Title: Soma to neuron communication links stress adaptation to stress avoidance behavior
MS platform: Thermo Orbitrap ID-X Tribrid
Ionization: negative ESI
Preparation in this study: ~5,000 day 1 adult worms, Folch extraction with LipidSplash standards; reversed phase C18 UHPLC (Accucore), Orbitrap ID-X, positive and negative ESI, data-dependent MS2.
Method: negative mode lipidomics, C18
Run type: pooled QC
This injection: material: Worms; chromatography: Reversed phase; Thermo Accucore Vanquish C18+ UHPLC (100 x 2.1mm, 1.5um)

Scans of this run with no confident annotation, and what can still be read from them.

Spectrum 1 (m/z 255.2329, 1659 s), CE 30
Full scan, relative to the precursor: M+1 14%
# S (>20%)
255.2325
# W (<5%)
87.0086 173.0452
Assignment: Tentative composition C16H31O2-. A better scan would help confirm this.

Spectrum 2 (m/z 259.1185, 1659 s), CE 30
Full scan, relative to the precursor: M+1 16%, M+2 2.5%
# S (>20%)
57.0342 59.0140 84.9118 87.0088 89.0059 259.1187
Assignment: Tentative composition C12H19O6-.
Structure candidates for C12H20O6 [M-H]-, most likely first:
- 8-[(2S,4S)-2,4-dihydroxy-3-oxooxolan-2-yl]octanoic acid, O=C(O)CCCCCCCC1(O)OCC(O)C1=O (0.26)
- OC(=C1CCCCC1)C(O)C1OC(O)C(O)C1O (0.09)
- O=C1CC2CC(CC(CC(O)CC(O)CO)O2)O1 (in silico) (0.03)
- something else (0.62)
Peak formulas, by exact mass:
- 259.1187 C12H19O6- precursor
- 87.0088 C3H3O3-
- 59.0140 C2H3O2-
- 57.0342 C3H5O-

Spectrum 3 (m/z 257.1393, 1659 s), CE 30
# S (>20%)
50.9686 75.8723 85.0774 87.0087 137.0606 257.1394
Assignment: Tentative composition C13H21O5-. A better scan would help confirm this. The spectrum may be mixed.
Peak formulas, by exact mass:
- 257.1394 C13H21O5- precursor
- 137.0606 C8H9O2-
- 87.0087 C3H3O3-
